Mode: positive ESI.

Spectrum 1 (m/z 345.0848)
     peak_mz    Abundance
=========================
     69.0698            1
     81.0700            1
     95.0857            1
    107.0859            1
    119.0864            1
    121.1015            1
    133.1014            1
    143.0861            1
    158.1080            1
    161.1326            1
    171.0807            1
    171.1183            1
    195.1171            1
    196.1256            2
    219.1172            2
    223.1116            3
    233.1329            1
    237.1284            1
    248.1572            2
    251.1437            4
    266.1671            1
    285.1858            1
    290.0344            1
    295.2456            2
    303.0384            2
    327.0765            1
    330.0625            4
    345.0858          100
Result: Losses from the precursor: C3H6 to 303.0384. By mass alone: 133.1014 C10H13+, 121.1015 C9H13+, 107.0859 C8H11+, 95.0857 C7H11+, 81.0700 C6H9+, 69.0698 C5H9+. No confident formula. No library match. Observed at 19.8 min.

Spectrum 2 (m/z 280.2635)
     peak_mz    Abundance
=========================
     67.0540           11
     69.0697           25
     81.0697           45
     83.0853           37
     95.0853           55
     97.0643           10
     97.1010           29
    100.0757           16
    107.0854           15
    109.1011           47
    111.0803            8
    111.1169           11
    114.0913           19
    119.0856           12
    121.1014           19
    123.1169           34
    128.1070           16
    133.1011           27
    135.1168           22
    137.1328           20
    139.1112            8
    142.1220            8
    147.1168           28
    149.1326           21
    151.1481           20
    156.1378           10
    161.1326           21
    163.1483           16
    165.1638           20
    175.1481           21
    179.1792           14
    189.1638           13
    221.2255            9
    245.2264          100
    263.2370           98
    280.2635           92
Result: Probably FA 18:2 amide, C18H33NO, as [M+H]+. (p = 0.71). Observed at 20.0 min.
Peak assignments: 67.0540 C5H7+; 69.0697 C5H9+; 81.0697 C6H9+; 83.0853 C6H11+; 95.0853 C7H11+; 97.0643 C6H9O+; 97.1010 C7H13+; 100.0757 C5H10NO+; 107.0854 C8H11+; 109.1011 C8H13+; 111.0803 C7H11O+; 111.1169 C8H15+; 114.0913 C6H12NO+; 119.0856 C9H11+; 121.1014 C9H13+; 123.1169 C9H15+; 128.1070 C7H14NO+; 133.1011 C10H13+; 135.1168 C10H15+; 137.1328 C10H17+; 139.1112 C9H15O+; 142.1220 C8H16NO+; 147.1168 C11H15+; 149.1326 C11H17+; 151.1481 C11H19+; 156.1378 C9H18NO+; 163.1483 C12H19+; 165.1638 C12H21+; 179.1792 C13H23+; 221.2255 C16H29+ (C2H5NO lost); 245.2264 C18H29+ (H2O + NH3 lost); 263.2370 C18H31O+ (NH3 lost); 280.2635 C18H34NO+ (precursor)

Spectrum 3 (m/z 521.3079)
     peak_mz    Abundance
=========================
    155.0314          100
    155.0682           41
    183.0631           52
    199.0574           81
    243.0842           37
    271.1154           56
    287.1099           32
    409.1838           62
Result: Tentative composition C27H46NaO8+. This scan alone may not settle the call. (p = 0.75). Observed at 19.7 min.
Peak assignments: 155.0314 C5H8NaO4+; 155.0682 C6H12NaO3+; 183.0631 C7H12NaO4+; 199.0574 C7H12NaO5+; 243.0842 C9H16NaO6+; 271.1154 C11H20NaO6+; 287.1099 C11H20NaO7+; 409.1838 C19H30NaO8+

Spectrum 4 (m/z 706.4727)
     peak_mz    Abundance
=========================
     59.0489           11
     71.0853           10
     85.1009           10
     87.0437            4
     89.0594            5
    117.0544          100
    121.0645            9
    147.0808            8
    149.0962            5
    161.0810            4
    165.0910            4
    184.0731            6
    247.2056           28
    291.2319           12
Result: Tentatively CCCCCCCCCc1ccc(OCCOCCOCCOCCOCCOCCOCCOCCOCCOCC(=O)OC)cc1 (C36H64O12, [M+NH4]+). Class: Phenol ethers. (p = 0.63). Observed at 20.1 min.
Peak assignments: 59.0489 C3H7O+; 71.0853 C5H11+; 85.1009 C6H13+; 87.0437 C4H7O2+; 89.0594 C4H9O2+; 117.0544 C5H9O3+; 121.0645 C8H9O+; 147.0808 C10H11O+; 149.0962 C10H13O+; 161.0810 C7H13O4+; 165.0910 C10H13O2+; 247.2056 C17H27O+; 291.2319 C19H31O2+
Ranked candidates for C36H64O12 [M+NH4]+: 0.63 CCCCCCCCCc1ccc(OCCOCCOCCOCCOCCOCCOCCOCCOCCOCC(=O)OC)cc1; 0.06 CCCCCCCCCc1ccc(OCCOCCOCCOCCOCCOCCOCCOCCOCCOCCC(=O)O)cc1; 0.31 other

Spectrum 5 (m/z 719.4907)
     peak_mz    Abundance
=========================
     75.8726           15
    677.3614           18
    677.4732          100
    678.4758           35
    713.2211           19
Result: Tentative composition C36H72NaO12+. Another ion of the same compound would help confirm this. Observed at 19.6 min.

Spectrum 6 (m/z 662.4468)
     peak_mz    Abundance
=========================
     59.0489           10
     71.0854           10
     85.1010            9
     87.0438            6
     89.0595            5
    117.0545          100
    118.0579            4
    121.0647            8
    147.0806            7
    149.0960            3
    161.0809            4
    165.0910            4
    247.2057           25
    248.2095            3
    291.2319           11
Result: [M+NH4]+ of C34H60O11; a weak lead is CCCCCCCCCc1ccc(OCCOCCOCCOCCOCCOCCOCCOCCOCC(=O)OC)cc1 or something close to it. (p = 0.53). Observed at 20.1 min.
Peak assignments: 59.0489 C3H7O+; 71.0854 C5H11+; 85.1010 C6H13+; 87.0438 C4H7O2+; 89.0595 C4H9O2+; 117.0545 C5H9O3+; 121.0647 C8H9O+; 147.0806 C10H11O+; 161.0809 C7H13O4+; 247.2057 C17H27O+; 291.2319 C19H31O2+
Ranked candidates for C34H60O11 [M+NH4]+: 0.40 CCCCCCCCCc1ccc(OCCOCCOCCOCCOCCOCCOCCOCCOCC(=O)OC)cc1; 0.05 CCCCCCCCCc1ccc(OCCOCCOCCOCCOCCOCCOCCOCCOCCC(=O)O)cc1; 0.03 CCC(C)(C)CC(C)(C)c1ccc(OCCOCCOCCOCCOCCOCCOCCOCCOCC(=O)OC)cc1 (in silico); 0.52 other

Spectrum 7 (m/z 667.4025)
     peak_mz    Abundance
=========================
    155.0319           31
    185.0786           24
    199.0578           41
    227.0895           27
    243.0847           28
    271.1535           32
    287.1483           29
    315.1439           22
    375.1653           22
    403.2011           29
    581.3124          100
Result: Ion formula C34H60NaO11+; adduct and structure open. Another ion of the same compound would help confirm this. (p = 0.97). Observed at 20.1 min.
Peak assignments: 155.0319 C5H8NaO4+; 185.0786 C7H14NaO4+; 199.0578 C7H12NaO5+; 227.0895 C9H16NaO5+; 243.0847 C9H16NaO6+; 271.1535 C14H23O5+; 287.1483 C14H23O6+; 315.1439 C15H23O7+; 375.1653 C17H27O9+

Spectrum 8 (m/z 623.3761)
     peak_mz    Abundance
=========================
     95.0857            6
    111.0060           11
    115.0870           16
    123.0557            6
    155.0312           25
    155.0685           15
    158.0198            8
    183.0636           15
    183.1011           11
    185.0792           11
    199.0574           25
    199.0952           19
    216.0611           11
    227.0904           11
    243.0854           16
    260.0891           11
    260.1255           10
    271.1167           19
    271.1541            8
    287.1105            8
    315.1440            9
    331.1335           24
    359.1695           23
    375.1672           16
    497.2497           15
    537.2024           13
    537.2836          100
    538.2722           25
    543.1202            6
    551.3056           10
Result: Ion formula C32H56NaO10+; adduct and structure open. Another ion of the same compound would help confirm this. Observed at 20.2 min.

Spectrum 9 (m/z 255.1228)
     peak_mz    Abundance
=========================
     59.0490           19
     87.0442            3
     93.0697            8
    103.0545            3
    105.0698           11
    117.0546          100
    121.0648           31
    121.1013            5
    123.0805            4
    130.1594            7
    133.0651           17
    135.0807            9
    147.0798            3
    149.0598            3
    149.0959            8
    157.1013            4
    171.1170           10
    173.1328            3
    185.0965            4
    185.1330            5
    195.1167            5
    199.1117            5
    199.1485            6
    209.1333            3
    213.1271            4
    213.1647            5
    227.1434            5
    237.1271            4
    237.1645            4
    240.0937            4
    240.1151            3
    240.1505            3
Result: Ion formula C13H19O5+; adduct and structure open. This scan alone may not settle the call. (p = 0.96). Observed at 19.9 min.
Peak assignments: 59.0490 C3H7O+; 93.0697 C7H9+; 105.0698 C8H9+; 117.0546 C5H9O3+; 121.0648 C8H9O+; 121.1013 C9H13+; 123.0805 C8H11O+; 133.0651 C9H9O+; 135.0807 C9H11O+; 149.0959 C10H13O+; 157.1013 C12H13+ (CH6O5 lost)

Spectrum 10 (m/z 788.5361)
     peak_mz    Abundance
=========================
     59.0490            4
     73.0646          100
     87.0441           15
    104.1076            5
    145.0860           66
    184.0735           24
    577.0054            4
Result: By mass alone: 145.0860 C7H13O3+, 87.0441 C4H7O2+, 73.0646 C4H9O+. No confident formula. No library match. Observed at 20.0 min.

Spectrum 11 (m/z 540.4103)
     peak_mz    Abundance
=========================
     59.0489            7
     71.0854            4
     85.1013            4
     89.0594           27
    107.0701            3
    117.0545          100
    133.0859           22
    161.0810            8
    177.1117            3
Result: [M+NH4]+ of C27H54O9; probably CCCCCCCCCCCCOCCOCCOCCOCCOCCOCCOCC(=O)OC or a near isomer. (p = 0.76). Observed at 20.1 min.
Peak assignments: 59.0489 C3H7O+; 85.1013 C6H13+; 89.0594 C4H9O2+; 117.0545 C5H9O3+; 133.0859 C6H13O3+; 161.0810 C7H13O4+
Ranked candidates for C27H54O9 [M+NH4]+: 0.76 CCCCCCCCCCCCOCCOCCOCCOCCOCCOCCOCC(=O)OC; 0.24 other

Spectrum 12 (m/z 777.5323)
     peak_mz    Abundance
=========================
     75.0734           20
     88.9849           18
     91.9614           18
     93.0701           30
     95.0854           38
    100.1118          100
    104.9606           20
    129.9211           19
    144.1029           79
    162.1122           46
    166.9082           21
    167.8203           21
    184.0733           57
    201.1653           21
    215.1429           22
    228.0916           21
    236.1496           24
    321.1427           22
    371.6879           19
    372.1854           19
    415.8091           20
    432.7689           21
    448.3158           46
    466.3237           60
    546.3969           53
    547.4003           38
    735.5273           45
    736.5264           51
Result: By mass alone: 162.1122 C7H16NO3+, 100.1118 C6H14N+, 95.0854 C7H11+, 93.0701 C7H9+. No confident formula. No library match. Observed at 20.0 min.

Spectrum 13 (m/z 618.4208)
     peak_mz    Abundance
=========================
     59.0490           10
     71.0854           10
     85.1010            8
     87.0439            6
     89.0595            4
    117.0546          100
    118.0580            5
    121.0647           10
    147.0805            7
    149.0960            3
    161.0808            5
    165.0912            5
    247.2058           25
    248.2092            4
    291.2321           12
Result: [M+NH4]+ of C32H56O10; a weak lead is CCCCCCCCCc1ccc(OCCOCCOCCOCCOCCOCCOCCOCC(=O)OC)cc1 or something close to it. Class: Phenol ethers. (p = 0.53). Observed at 20.2 min.
Peak assignments: 59.0490 C3H7O+; 71.0854 C5H11+; 85.1010 C6H13+; 87.0439 C4H7O2+; 117.0546 C5H9O3+; 121.0647 C8H9O+; 147.0805 C10H11O+; 161.0808 C7H13O4+; 165.0912 C10H13O2+; 247.2058 C17H27O+; 291.2321 C19H31O2+
Ranked candidates for C32H56O10 [M+NH4]+: 0.35 CCCCCCCCCc1ccc(OCCOCCOCCOCCOCCOCCOCCOCC(=O)OC)cc1; 0.07 CCCCCCCCCc1ccc(OCCOCCOCCOCCOCCOCCOCCOCCC(=O)O)cc1; 0.58 other

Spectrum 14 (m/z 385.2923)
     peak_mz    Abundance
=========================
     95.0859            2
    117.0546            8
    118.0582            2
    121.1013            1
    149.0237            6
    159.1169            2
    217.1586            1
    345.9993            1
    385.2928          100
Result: [M+Na]+ of C20H42O5; a weak lead is 3,6,9,12-Tetraoxatetracosan-1-ol, CCCCCCCCCCCCOCCOCCOCCOCCO or something close to it. Another ion of the same compound would help confirm this. (p = 0.70). Observed at 19.9 min.
Peak assignments: 95.0859 C7H11+; 117.0546 C5H9O3+; 121.1013 C9H13+; 159.1169 C12H15+; 385.2928 C20H42NaO5+ (precursor)

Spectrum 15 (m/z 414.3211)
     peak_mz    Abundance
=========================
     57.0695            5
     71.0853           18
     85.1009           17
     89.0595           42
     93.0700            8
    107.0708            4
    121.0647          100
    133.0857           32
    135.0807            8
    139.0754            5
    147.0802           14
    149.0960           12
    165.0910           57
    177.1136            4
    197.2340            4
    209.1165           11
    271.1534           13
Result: [M+NH4]+ of C23H40O5; a weak lead is nonoxynol 4, CCCCCCCCCc1ccc(OCCOCCOCCOCCO)cc1 or something close to it. (p = 0.51). Observed at 19.7 min.
Peak assignments: 57.0695 C4H9+; 71.0853 C5H11+; 85.1009 C6H13+; 93.0700 C7H9+; 107.0708 C4H11O3+; 121.0647 C8H9O+; 135.0807 C9H11O+; 139.0754 C8H11O2+; 147.0802 C10H11O+; 149.0960 C10H13O+; 165.0910 C10H13O2+; 209.1165 C12H17O3+; 271.1534 C14H23O5+
Ranked candidates for C23H40O5 [M+NH4]+: 0.30 CCCCCCC(C)(C)c1ccc(OCCOCCOCCOCCO)cc1; 0.15 nonoxynol 4, CCCCCCCCCc1ccc(OCCOCCOCCOCCO)cc1; 0.55 other

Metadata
Source given for the study: environmental samples
Acquired on: Q Exactive
Preparation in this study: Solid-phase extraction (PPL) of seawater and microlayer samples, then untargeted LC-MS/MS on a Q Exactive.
Sample metadata: material: total organic matter; setting: seaspray mesocosm; extract: solid-phase extraction (PPL)
Study: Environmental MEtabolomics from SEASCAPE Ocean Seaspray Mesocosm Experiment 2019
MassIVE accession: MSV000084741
